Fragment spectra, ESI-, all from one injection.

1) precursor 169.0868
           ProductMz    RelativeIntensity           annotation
             71.0503                   46             C4H7O-
             81.9530                   68
             87.0082                   67            C3H3O3-
             98.0608                  136
             99.9256                   41
            124.8343                   36
            125.0970                  999            C8H13O-
ID: C9H13O3-; most likely C9H14O3 as [M-H]-. No structure assigned. This scan alone may not settle the call. (p = 0.90) The spectrum may be mixed. RT 486 s. CE 40.
Ranked candidates for C9H14O3 [M-H]-: CC(=O)C1CC(C(=O)O)C1(C)C 0.13 | 2,2-dimethyl-4-oxocyclohexane-1-carboxylic acid, CC1(C)CC(=O)CCC1C(=O)O 0.07 | 3,3-dimethyl-4-oxocyclohexane-1-carboxylic acid, CC1(C)CC(C(=O)O)CCC1=O 0.04 | 2,2-dimethyl-5-oxocyclohexane-1-carboxylic acid, CC1(C)CCC(=O)CC1C(=O)O 0.04 | 1-methyl-2-oxabicyclo[2.2.2]octane-3-carboxylic acid, CC12CCC(CC1)C(C(=O)O)O2 0.03 | something else 0.69

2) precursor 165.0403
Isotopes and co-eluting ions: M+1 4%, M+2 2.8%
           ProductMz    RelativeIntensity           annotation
             57.0342                   35
             59.0136                  145            C2H3O2-
             71.0139                   44            C3H3O2-
             72.9930                   51             C2HO3-
             75.0086                  999            C2H3O3-
             79.9572                  442
             85.0294                   32
             87.0086                   69            C3H3O3-
             99.0087                   87            C4H3O3-
            121.0294                  192
            129.0192                  155            C5H5O4-
            147.0298                   88            C5H7O5-
            149.0093                  389            C4H5O6-
            165.0404                  816          precursor
ID: [M-H]- of C5H10O6; best candidate, uncertain: Xylonic acid, O=C(O)C(O)C(O)C(O)CO. Likely class: Organooxygen compounds. (p = 0.70). RT 486 s. CE 40.
Ranked candidates for C5H10O6 [M-H]-: Xylonic acid, O=C(O)C(O)C(O)C(O)CO 0.70 | something else 0.30

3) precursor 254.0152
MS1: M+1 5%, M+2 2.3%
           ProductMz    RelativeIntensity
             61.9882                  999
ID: Ion formula probably C6H8NO10-. Another ion of the same compound would help confirm this. (p = 0.81). RT 487 s. CE 40.

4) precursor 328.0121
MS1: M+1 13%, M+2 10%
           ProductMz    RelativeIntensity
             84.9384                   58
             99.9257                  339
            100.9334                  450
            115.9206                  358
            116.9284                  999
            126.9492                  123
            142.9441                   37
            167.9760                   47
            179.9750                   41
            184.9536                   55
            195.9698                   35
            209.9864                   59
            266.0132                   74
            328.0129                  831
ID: Likely inorganic or metal-containing ion. (p = 0.80). RT 487 s. CE 40.

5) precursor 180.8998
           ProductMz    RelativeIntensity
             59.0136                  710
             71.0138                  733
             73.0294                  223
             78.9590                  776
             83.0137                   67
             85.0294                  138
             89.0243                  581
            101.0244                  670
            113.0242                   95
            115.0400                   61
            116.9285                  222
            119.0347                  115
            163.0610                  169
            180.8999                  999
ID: Likely inorganic or metal-containing ion. This scan alone may not settle the call. (p = 0.78) The spectrum may be mixed. RT 487 s. CE 40.

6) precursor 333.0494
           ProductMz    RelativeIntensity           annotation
             62.9050                   31
             96.9601                  332              HO4S-
            181.1279                   31
            291.2831                   39
            304.2634                   38
            333.0498                  999          precursor
ID: Ion formula probably C9H17O11S-. (p = 0.51). RT 487 s. CE 40.

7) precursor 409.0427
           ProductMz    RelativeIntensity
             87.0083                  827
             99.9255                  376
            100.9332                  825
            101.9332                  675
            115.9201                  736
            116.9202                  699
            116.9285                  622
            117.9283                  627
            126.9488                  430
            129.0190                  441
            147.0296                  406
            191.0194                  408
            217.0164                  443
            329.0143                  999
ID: Unknown. RT 488 s. CE 40.

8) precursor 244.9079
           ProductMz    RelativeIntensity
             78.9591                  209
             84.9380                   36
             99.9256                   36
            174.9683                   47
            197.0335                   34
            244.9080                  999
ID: Ion formula probably C8Cl3N2O-. RT 489 s. CE 40.

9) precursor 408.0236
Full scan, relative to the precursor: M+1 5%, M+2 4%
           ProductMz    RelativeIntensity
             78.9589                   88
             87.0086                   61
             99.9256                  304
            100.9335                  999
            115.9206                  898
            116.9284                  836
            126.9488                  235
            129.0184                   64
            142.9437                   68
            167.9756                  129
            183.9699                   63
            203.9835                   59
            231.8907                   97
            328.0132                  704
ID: Likely inorganic or metal-containing ion. (p = 0.80). RT 490 s. CE 40.

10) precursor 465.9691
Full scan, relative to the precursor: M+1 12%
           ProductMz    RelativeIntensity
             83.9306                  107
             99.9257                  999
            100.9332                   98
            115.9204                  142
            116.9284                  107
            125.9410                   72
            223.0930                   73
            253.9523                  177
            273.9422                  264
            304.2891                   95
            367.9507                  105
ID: Likely inorganic or metal-containing ion. (p = 0.65). RT 492 s. CE 40.

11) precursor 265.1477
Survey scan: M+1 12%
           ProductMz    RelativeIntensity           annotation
             78.9585                   31
             82.9207                   32
             96.9600                  999              HO4S-
            115.9205                   35
            178.0498                   38
            179.0541                   50
            231.9354                   44
            265.1470                  966          precursor
ID: Tentatively Dodecyl sulfate, CCCCCCCCCCCCOS(=O)(=O)O or a related isomer (C12H26O4S, [M-H]-). (p = 0.52). RT 492 s. CE 40.
Ranked candidates for C12H26O4S [M-H]-: Dodecyl sulfate, CCCCCCCCCCCCOS(=O)(=O)O 0.52 | dodecan-5-yl hydrogen sulfate, CCCCCCCC(CCCC)OS(=O)(=O)O 0.03 | dodecan-4-yl hydrogen sulfate, CCCCCCCCC(CCC)OS(=O)(=O)O 0.03 | something else 0.42

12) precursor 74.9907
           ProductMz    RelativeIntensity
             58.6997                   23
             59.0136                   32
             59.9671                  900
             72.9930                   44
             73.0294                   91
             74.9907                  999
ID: C2H3OS-; most likely C2H4OS as [M-H]-. No structure assigned. (p = 0.88) The spectrum may be mixed. RT 493 s. CE 40.
Ranked candidates for C2H4OS [M-H]-: Thioacetic acid, CC(=O)S 0.43 | something else 0.57

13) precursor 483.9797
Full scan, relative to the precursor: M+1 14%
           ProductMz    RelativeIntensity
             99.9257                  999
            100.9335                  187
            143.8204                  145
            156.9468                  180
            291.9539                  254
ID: Likely inorganic or metal-containing ion. (p = 0.65). RT 493 s. CE 40.

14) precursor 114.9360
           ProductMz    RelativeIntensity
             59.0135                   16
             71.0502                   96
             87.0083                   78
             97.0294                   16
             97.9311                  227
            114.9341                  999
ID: No annotation. The spectrum may be mixed. RT 493 s. CE 40.

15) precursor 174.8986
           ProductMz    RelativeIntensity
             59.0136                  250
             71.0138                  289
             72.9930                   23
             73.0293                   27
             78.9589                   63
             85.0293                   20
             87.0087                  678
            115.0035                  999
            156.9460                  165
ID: Likely inorganic or metal-containing ion. This scan alone may not settle the call. (p = 0.78) The spectrum may be mixed. RT 495 s. CE 40.

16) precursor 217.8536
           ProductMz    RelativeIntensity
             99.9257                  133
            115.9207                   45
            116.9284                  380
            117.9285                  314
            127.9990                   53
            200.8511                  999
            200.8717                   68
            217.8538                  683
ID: Likely inorganic or metal-containing ion. (p = 0.80). RT 495 s. CE 40.

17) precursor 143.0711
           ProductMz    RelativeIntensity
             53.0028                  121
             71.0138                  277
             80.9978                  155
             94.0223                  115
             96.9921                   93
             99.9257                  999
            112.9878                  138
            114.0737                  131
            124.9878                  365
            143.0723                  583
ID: Ion formula probably C7H11O3-. The spectrum may be mixed. RT 495 s. CE 40.

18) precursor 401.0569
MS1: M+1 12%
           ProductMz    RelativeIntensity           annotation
             79.9971                  290
             87.0088                  875            C3H3O3-
             88.9008                  284
            129.0188                  392            C5H5O4-
            138.9656                  300
            147.0291                  506            C5H7O5-
            177.9033                  375
            191.0198                  999            C6H7O7-
            262.9149                  310
ID: C12H17O15-; most likely C12H18O15 as [M-H]-. No structure assigned. (p = 0.74). RT 495 s. CE 40.
Ranked candidates for C12H18O15 [M-H]-: O=C(O)C(O)C(O)C(O)C(O)C(=O)OC(=O)C(O)C(O)C(O)C(O)C(=O)O 0.30 | O=C(O)C(O)C(O)C(O)C(O)C(=O)OC(C(=O)O)C(O)C(O)C(O)C(=O)O 0.14 | O=C(O)CCC(O)(O)C(O)(O)C(=O)OC(C(=O)O)C(O)C(O)C(O)C(=O)O 0.07 | something else 0.49

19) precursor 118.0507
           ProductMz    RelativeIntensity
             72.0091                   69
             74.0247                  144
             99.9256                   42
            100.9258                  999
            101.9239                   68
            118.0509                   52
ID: Composition C4H8NO3-; not identified further. This scan alone may not settle the call. The spectrum may be mixed. RT 496 s. CE 40.

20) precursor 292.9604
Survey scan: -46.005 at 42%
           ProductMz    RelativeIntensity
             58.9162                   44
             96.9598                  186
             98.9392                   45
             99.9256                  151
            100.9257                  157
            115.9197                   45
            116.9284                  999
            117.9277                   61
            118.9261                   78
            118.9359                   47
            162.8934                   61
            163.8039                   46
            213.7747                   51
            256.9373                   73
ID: Likely inorganic or metal-containing ion. (p = 0.65). RT 497 s. CE 40.

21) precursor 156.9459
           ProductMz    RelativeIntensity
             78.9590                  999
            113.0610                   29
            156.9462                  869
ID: Composition CH3O5P2-; not identified further. Another ion of the same compound would help confirm this. The spectrum may be mixed. RT 497 s. CE 40.

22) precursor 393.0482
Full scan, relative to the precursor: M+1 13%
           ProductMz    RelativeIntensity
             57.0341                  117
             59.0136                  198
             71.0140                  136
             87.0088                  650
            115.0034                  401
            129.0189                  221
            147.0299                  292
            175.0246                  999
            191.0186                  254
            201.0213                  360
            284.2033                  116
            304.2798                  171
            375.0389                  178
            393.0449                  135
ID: Unknown. RT 498 s. CE 40.

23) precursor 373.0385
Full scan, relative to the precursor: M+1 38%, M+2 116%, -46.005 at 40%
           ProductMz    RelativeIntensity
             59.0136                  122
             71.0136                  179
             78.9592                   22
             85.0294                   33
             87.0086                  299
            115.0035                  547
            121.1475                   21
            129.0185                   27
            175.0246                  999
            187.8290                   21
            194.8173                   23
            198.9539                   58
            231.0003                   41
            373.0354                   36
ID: Unknown. RT 498 s. CE 40.

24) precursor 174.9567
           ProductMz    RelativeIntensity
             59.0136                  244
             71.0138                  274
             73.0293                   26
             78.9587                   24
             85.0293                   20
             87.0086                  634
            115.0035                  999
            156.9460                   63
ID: Composition CH5O6P2-; not identified further. Much of the strong signal is not assigned to this ion. The spectrum may be mixed. RT 498 s. CE 40.

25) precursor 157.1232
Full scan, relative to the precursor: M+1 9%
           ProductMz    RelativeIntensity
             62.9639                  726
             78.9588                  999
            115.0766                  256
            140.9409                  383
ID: C9H17O2-; most likely C9H18O2 as [M-H]-. No structure assigned. Much of the strong signal is not assigned to this ion. RT 498 s. CE 40.

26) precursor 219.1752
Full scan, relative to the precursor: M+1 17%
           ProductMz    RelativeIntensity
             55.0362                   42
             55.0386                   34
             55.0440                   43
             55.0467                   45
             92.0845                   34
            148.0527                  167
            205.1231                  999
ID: Ion formula probably C15H23O-. Much of the strong signal is not assigned to this ion. RT 498 s. CE 40.

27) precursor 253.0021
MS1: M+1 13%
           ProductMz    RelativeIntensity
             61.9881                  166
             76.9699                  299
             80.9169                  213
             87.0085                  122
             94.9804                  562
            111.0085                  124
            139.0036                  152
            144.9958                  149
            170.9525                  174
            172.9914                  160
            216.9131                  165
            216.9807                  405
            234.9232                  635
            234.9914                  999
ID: Neutral losses: H2O to 234.9914, 2 H2O to 216.9807, C6H8O6 to 76.9699. RT 498 s. CE 40.

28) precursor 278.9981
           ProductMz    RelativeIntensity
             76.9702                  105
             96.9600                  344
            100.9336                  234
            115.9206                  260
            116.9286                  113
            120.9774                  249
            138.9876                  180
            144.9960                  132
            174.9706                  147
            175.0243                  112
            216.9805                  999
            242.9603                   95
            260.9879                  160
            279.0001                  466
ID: Likely inorganic or metal-containing ion. (p = 0.80). RT 498 s. CE 40.

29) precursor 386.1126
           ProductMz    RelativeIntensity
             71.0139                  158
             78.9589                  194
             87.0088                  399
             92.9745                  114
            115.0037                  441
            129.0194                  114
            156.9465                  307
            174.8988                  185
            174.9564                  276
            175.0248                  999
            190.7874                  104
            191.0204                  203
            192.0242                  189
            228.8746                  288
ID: No annotation. The spectrum may be mixed. RT 499 s. CE 40.

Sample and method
Instrument: Thermo Q Exactive HF-X Orbitrap
Run type: pooled QC
Method: data-dependent MS/MS, negative mode
Run details: material: Brain; chromatography: HILIC; SeQuant ZIC- pHILIC (150 x 2.1mm,5um)
Study: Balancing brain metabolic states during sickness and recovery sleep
